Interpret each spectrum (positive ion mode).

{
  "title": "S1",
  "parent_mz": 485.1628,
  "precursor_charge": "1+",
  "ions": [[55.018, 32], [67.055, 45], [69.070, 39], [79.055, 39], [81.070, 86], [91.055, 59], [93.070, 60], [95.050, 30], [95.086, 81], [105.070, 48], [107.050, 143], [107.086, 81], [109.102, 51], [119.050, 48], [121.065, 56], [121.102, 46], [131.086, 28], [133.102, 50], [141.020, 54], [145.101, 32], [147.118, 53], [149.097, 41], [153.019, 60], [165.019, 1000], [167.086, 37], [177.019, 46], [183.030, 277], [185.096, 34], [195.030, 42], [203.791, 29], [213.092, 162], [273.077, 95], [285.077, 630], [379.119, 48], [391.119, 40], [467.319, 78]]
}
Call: Tentative composition C29H25O7+. Observed at 381 s.
Assigned peaks: 391.119 C23H19O6+ | 379.119 C22H19O6+ | 285.077 C16H13O5+ | 273.077 C15H13O5+ | 213.092 C14H13O2+ | 195.030 C9H7O5+ | 183.030 C8H7O5+ | 177.019 C9H5O4+ | 165.019 C8H5O4+ | 153.019 C7H5O4+ | 149.097 C10H13O+ | 147.118 C11H15+ | 141.020 C6H5O4+ | 133.102 C10H13+ | 121.102 C9H13+ | 121.065 C8H9O+ | 119.050 C8H7O+ | 109.102 C8H13+ | 107.086 C8H11+ | 107.050 C7H7O+ | 105.070 C8H9+ | 95.086 C7H11+ | 93.070 C7H9+ | 91.055 C7H7+ | 81.070 C6H9+ | 67.055 C5H7+

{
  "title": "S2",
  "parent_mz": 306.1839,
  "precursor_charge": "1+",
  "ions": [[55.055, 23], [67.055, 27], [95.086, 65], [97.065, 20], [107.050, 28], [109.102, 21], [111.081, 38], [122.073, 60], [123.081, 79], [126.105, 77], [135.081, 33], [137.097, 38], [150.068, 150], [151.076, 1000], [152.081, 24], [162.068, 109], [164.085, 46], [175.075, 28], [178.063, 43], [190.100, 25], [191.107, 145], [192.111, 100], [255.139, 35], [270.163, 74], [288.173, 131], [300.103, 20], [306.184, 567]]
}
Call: Precursor loses H2O to 288.173. Candidate ion formulas, none certain: C16H24N3O3+ (95% of fragment height); C14H29NO4P+ (92% of fragment height). If right, neutral C16H23N3O3, [M+H]+. Under C16H24N3O3+: assigned ions: 288.173 C16H22N3O2+, 270.163 C16H20N3O+, 191.107 C12H15O2+, 151.076 C9H11O2+, 123.081 C8H11O+, 95.086 C7H11+. Observed at 383 s.

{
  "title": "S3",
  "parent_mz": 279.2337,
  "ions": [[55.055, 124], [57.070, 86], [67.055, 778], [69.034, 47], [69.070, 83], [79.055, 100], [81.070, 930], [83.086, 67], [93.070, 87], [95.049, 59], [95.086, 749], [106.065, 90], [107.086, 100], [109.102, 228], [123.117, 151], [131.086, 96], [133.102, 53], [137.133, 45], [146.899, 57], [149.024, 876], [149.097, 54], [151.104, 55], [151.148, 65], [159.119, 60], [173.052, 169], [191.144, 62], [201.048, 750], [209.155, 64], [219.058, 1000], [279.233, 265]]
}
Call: Composition C18H31O2+; not identified further. Observed at 379 s.
Assigned peaks: 279.233 C18H31O2+ precursor | 209.155 C13H21O2+ | 191.144 C13H19O+ | 151.148 C11H19+ | 149.097 C10H13O+ | 137.133 C10H17+ | 133.102 C10H13+ | 131.086 C10H11+ | 123.117 C9H15+ | 109.102 C8H13+ | 107.086 C8H11+ | 95.086 C7H11+ | 95.049 C6H7O+ | 93.070 C7H9+ | 83.086 C6H11+ | 81.070 C6H9+ | 79.055 C6H7+ | 69.070 C5H9+ | 69.034 C4H5O+ | 67.055 C5H7+ | 57.070 C4H9+ | 55.055 C4H7+

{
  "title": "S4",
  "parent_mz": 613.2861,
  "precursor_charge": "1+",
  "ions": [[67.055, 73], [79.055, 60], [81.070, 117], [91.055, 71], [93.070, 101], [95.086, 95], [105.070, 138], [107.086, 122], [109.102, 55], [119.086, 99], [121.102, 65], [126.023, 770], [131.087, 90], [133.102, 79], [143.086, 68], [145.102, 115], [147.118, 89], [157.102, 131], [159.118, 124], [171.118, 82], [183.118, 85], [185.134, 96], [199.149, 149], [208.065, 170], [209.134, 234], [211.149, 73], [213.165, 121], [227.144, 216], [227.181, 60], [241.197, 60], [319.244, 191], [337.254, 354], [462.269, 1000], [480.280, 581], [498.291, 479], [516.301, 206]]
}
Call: Tentatively 3-Sulfocholyltaurine, CC(CCC(=O)NCCS(=O)(=O)O)C1CCC2C3C(O)CC4CC(OS(=O)(=O)O)CCC4(C)C3CC(O)C12C or a related isomer (C26H45NO10S2, [M+NH4]+). Observed at 388 s.
Possible structures for C26H45NO10S2 [M+NH4]+ (probability): 3-Sulfocholyltaurine, CC(CCC(=O)NCCS(=O)(=O)O)C1CCC2C3C(O)CC4CC(OS(=O)(=O)O)CCC4(C)C3CC(O)C12C 26% | CC(CCC(=O)NCCS(=O)(=O)O)C1CCC2C3C(OS(=O)(=O)O)CC4CC(O)CCC4(C)C3CC(O)C12C 16% | none of these 58%
Assigned peaks: 516.301 C26H46NO7S+ | 241.197 C18H25+ | 227.181 C17H23+ | 227.144 C16H19O+ | 213.165 C16H21+ | 211.149 C16H19+ | 208.065 C7H14NO4S+ | 199.149 C15H19+ | 185.134 C14H17+ | 183.118 C14H15+ | 171.118 C13H15+ | 159.118 C12H15+ | 157.102 C12H13+ | 147.118 C11H15+ | 145.102 C11H13+ | 143.086 C11H11+ | 133.102 C10H13+ | 131.087 C10H11+ | 126.023 C2H8NO3S+ | 121.102 C9H13+ | 119.086 C9H11+ | 109.102 C8H13+ | 107.086 C8H11+ | 105.070 C8H9+ | 95.086 C7H11+ | 93.070 C7H9+ | 91.055 C7H7+ | 81.070 C6H9+ | 79.055 C6H7+ | 67.055 C5H7+

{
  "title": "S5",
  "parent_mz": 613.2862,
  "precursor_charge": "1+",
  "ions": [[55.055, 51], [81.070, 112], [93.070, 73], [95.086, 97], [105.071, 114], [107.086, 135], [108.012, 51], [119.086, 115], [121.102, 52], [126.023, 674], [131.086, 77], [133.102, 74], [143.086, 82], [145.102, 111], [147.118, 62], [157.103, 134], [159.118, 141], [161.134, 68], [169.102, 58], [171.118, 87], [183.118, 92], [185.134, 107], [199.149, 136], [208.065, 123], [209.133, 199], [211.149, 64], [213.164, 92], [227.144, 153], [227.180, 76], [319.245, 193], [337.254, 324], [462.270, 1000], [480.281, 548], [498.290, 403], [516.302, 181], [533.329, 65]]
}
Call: Tentatively 3-Sulfocholyltaurine, CC(CCC(=O)NCCS(=O)(=O)O)C1CCC2C3C(O)CC4CC(OS(=O)(=O)O)CCC4(C)C3CC(O)C12C or a related isomer (C26H45NO10S2, [M+NH4]+). Observed at 392 s.
Possible structures for C26H45NO10S2 [M+NH4]+ (probability): 3-Sulfocholyltaurine, CC(CCC(=O)NCCS(=O)(=O)O)C1CCC2C3C(O)CC4CC(OS(=O)(=O)O)CCC4(C)C3CC(O)C12C 26% | CC(CCC(=O)NCCS(=O)(=O)O)C1CCC2C3C(OS(=O)(=O)O)CC4CC(O)CCC4(C)C3CC(O)C12C 16% | none of these 58%
Assigned peaks: 533.329 C26H49N2O7S+ | 516.302 C26H46NO7S+ | 480.281 C22H42NO10+ | 227.180 C17H23+ | 227.144 C16H19O+ | 213.164 C16H21+ | 211.149 C16H19+ | 208.065 C7H14NO4S+ | 199.149 C15H19+ | 185.134 C14H17+ | 183.118 C14H15+ | 171.118 C13H15+ | 169.102 C13H13+ | 161.134 C12H17+ | 159.118 C12H15+ | 157.103 C12H13+ | 147.118 C11H15+ | 145.102 C11H13+ | 143.086 C11H11+ | 133.102 C10H13+ | 131.086 C10H11+ | 126.023 C2H8NO3S+ | 121.102 C9H13+ | 119.086 C9H11+ | 108.012 C2H6NO2S+ | 107.086 C8H11+ | 105.071 C8H9+ | 95.086 C7H11+ | 93.070 C7H9+ | 81.070 C6H9+ | 55.055 C4H7+

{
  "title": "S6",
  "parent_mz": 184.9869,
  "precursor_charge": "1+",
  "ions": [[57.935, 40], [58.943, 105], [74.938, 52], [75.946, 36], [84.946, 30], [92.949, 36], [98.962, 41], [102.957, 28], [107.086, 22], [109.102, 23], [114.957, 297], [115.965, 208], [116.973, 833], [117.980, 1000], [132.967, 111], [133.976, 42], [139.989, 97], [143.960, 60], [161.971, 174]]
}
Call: Likely inorganic or metal-containing ion. Observed at 393 s.

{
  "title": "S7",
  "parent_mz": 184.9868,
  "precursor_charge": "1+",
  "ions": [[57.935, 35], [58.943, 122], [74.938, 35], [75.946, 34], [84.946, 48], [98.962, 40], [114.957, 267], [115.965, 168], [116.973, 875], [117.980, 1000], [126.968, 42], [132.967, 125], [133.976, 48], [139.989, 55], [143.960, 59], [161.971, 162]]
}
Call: Likely inorganic or metal-containing ion. Observed at 390 s.

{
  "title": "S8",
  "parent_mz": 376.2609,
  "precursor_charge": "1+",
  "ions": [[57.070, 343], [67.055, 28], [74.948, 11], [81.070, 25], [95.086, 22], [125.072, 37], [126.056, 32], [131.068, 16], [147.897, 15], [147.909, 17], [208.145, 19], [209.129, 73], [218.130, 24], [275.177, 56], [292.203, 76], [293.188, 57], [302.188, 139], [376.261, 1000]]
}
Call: [M+H]+ of C21H33N3O3, probably CC(C)(C)C(=O)Nc1cc(NC(=O)C(C)(C)C)cc(NC(=O)C(C)(C)C)c1. Observed at 394 s.
Possible structures for C21H33N3O3 [M+H]+ (probability): CC(C)(C)C(=O)Nc1cc(NC(=O)C(C)(C)C)cc(NC(=O)C(C)(C)C)c1 74% | none of these 26%
Assigned peaks: 376.261 C21H34N3O3+ precursor | 302.188 C17H24N3O2+ | 293.188 C16H25N2O3+ | 292.203 C16H26N3O2+ from *Nc1cc(NC(=O)C(C)(C)C)cc(NC(=O)C(C)(C)C)c1 | 275.177 C16H23N2O2+ from *c1cc(NC(=O)C(C)(C)C)cc(NC(=O)C(C)(C)C)c1 | 218.130 C12H16N3O+ | 209.129 C11H17N2O2+ | 208.145 C11H18N3O+ | 126.056 C6H8NO2+ | 125.072 C6H9N2O+ | 95.086 C7H11+ | 81.070 C6H9+ | 67.055 C5H7+ | 57.070 C4H9+ from *C(C)(C)C

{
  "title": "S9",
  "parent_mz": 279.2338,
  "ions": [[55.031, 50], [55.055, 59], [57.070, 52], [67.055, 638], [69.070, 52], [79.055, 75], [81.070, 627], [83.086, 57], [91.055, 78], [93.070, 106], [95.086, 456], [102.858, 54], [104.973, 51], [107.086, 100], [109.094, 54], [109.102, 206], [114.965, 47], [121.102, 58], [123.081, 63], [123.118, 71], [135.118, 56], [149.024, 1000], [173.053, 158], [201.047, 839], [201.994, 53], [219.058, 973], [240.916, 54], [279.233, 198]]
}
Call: Composition C18H31O2+; not identified further. Observed at 385 s.

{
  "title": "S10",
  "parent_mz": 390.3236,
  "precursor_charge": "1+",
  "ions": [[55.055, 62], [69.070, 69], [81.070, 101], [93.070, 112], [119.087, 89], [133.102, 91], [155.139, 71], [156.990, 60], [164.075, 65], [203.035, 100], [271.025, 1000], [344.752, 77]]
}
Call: By mass alone: 133.102 C10H13+, 119.087 C9H11+, 93.070 C7H9+, 81.070 C6H9+, 69.070 C5H9+, 55.055 C4H7+. Observed at 388 s.

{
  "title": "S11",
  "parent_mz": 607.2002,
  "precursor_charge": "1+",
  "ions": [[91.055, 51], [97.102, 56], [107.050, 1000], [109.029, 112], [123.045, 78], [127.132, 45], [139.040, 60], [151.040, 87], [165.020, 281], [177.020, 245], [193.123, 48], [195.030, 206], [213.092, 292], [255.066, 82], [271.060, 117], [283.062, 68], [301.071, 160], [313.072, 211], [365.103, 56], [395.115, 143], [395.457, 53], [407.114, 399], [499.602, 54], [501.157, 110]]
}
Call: C36H31O9+; most likely C36H30O9 as [M+H]+. No structure assigned. Observed at 382 s.
Assigned peaks: 501.157 C29H25O8+ | 407.114 C23H19O7+ | 395.115 C22H19O7+ | 365.103 C21H17O6+ | 313.072 C17H13O6+ | 301.071 C16H13O6+ | 283.062 C16H11O5+ | 255.066 C15H11O4+ | 213.092 C14H13O2+ | 195.030 C9H7O5+ | 193.123 C12H17O2+ | 177.020 C9H5O4+ | 165.020 C8H5O4+ | 151.040 C8H7O3+ | 139.040 C7H7O3+ | 123.045 C7H7O2+ | 109.029 C6H5O2+ | 107.050 C7H7O+ | 97.102 C7H13+ | 91.055 C7H7+

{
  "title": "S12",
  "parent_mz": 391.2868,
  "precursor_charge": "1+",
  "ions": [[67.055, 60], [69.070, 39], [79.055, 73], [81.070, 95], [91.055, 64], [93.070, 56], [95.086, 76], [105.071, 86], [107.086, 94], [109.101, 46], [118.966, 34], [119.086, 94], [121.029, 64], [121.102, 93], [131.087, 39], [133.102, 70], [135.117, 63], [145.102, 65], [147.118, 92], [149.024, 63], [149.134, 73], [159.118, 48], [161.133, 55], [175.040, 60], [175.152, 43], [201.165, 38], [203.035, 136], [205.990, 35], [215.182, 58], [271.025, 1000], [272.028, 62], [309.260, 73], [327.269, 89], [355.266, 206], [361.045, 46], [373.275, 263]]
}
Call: Composition C24H39O4+; not identified further. Observed at 382 s.

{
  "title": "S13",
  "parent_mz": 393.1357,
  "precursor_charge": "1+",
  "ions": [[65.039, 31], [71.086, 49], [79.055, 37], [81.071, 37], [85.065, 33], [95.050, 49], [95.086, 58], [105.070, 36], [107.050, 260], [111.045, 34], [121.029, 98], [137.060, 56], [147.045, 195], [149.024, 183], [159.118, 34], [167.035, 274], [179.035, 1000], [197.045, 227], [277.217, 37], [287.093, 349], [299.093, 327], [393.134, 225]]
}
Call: Tentatively methylphelligrin A, COc1cc2c(c(O)c1Cc1ccccc1O)C(=O)CC(c1ccc(O)cc1)O2 or a related isomer (C23H20O6, [M+H]+). Likely class: Diarylheptanoids. Observed at 386 s.
Possible structures for C23H20O6 [M+H]+ (probability): COc1cc(O)c(Cc2ccccc2O)c(O)c1C(=O)C=Cc1ccc(O)cc1 17% | methylphelligrin A, COc1cc2c(c(O)c1Cc1ccccc1O)C(=O)CC(c1ccc(O)cc1)O2 14% | Methylphelligrin B, COc1cc(O)c2c(c1Cc1ccccc1O)OC(c1ccc(O)cc1)CC2=O 11% | COc1cc(O)c(Cc2ccccc2O)c2c1C(=O)CC(c1ccc(O)cc1)O2 (in silico) 10% | none of these 48%
Assigned peaks: 393.134 C23H21O6+ precursor | 299.093 C17H15O5+ | 287.093 C16H15O5+ | 197.045 C9H9O5+ | 179.035 C9H7O4+ | 167.035 C8H7O4+ | 149.024 C8H5O3+ | 147.045 C9H7O2+ | 137.060 C8H9O2+ | 121.029 C7H5O2+ | 107.050 C7H7O+ | 95.086 C7H11+ | 95.050 C6H7O+ | 71.086 C5H11+

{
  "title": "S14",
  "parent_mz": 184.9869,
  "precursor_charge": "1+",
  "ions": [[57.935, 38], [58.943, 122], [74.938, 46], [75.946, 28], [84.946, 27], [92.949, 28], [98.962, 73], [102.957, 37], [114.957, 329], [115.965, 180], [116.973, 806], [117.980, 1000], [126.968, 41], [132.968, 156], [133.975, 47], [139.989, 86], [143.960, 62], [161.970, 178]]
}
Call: Likely inorganic or metal-containing ion. Observed at 386 s.

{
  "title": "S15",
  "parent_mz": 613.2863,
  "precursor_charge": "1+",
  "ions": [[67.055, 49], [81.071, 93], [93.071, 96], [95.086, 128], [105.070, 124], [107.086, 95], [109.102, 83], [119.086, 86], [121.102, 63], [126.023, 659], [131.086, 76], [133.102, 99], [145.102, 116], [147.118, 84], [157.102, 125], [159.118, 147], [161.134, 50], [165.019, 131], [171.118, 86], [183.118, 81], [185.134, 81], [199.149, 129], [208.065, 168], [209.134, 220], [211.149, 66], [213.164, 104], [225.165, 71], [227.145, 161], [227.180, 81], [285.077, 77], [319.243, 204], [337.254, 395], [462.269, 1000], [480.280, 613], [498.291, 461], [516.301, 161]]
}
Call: Tentatively 3-Sulfocholyltaurine, CC(CCC(=O)NCCS(=O)(=O)O)C1CCC2C3C(O)CC4CC(OS(=O)(=O)O)CCC4(C)C3CC(O)C12C or a related isomer (C26H45NO10S2, [M+NH4]+). Observed at 384 s.
Possible structures for C26H45NO10S2 [M+NH4]+ (probability): 3-Sulfocholyltaurine, CC(CCC(=O)NCCS(=O)(=O)O)C1CCC2C3C(O)CC4CC(OS(=O)(=O)O)CCC4(C)C3CC(O)C12C 26% | CC(CCC(=O)NCCS(=O)(=O)O)C1CCC2C3C(OS(=O)(=O)O)CC4CC(O)CCC4(C)C3CC(O)C12C 16% | none of these 58%
Assigned peaks: 516.301 C26H46NO7S+ | 480.280 C22H42NO10+ | 227.180 C17H23+ | 227.145 C16H19O+ | 225.165 C17H21+ | 213.164 C16H21+ | 211.149 C16H19+ | 208.065 C7H14NO4S+ | 199.149 C15H19+ | 185.134 C14H17+ | 183.118 C14H15+ | 171.118 C13H15+ | 165.019 C8H5O4+ | 161.134 C12H17+ | 159.118 C12H15+ | 157.102 C12H13+ | 147.118 C11H15+ | 145.102 C11H13+ | 133.102 C10H13+ | 131.086 C10H11+ | 126.023 C2H8NO3S+ | 121.102 C9H13+ | 119.086 C9H11+ | 109.102 C8H13+ | 107.086 C8H11+ | 105.070 C8H9+ | 95.086 C7H11+ | 93.071 C7H9+ | 81.071 C6H9+ | 67.055 C5H7+

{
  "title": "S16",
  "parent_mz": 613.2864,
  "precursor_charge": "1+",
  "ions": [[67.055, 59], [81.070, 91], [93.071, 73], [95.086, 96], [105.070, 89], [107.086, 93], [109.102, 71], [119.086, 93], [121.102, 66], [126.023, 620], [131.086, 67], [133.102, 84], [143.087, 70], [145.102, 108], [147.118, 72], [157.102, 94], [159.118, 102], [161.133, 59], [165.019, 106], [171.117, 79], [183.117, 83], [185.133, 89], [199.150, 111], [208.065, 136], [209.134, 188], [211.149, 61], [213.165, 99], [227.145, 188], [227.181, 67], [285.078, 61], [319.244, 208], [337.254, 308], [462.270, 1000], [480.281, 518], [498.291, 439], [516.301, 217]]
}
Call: Tentatively 3-Sulfocholyltaurine, CC(CCC(=O)NCCS(=O)(=O)O)C1CCC2C3C(O)CC4CC(OS(=O)(=O)O)CCC4(C)C3CC(O)C12C or a related isomer (C26H45NO10S2, [M+NH4]+). Observed at 380 s.
Possible structures for C26H45NO10S2 [M+NH4]+ (probability): 3-Sulfocholyltaurine, CC(CCC(=O)NCCS(=O)(=O)O)C1CCC2C3C(O)CC4CC(OS(=O)(=O)O)CCC4(C)C3CC(O)C12C 26% | CC(CCC(=O)NCCS(=O)(=O)O)C1CCC2C3C(OS(=O)(=O)O)CC4CC(O)CCC4(C)C3CC(O)C12C 16% | none of these 58%
Assigned peaks: 516.301 C26H46NO7S+ | 480.281 C22H42NO10+ | 462.270 C22H40NO9+ | 227.181 C17H23+ | 227.145 C16H19O+ | 213.165 C16H21+ | 211.149 C16H19+ | 208.065 C7H14NO4S+ | 199.150 C15H19+ | 185.133 C14H17+ | 183.117 C14H15+ | 171.117 C13H15+ | 165.019 C8H5O4+ | 161.133 C12H17+ | 159.118 C12H15+ | 157.102 C12H13+ | 147.118 C11H15+ | 145.102 C11H13+ | 143.087 C11H11+ | 133.102 C10H13+ | 131.086 C10H11+ | 126.023 C2H8NO3S+ | 121.102 C9H13+ | 119.086 C9H11+ | 109.102 C8H13+ | 107.086 C8H11+ | 105.070 C8H9+ | 95.086 C7H11+ | 93.071 C7H9+ | 81.070 C6H9+ | 67.055 C5H7+

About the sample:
Sample origin: Mus musculus
MS platform: Q Exactive
Study design: Liver and fecal samples were collected from mice fed a low-protein diet or a balanced control diet across the lifespan. The study examines how protein undernutrition changes the fecal and liver metabolome.
Dataset: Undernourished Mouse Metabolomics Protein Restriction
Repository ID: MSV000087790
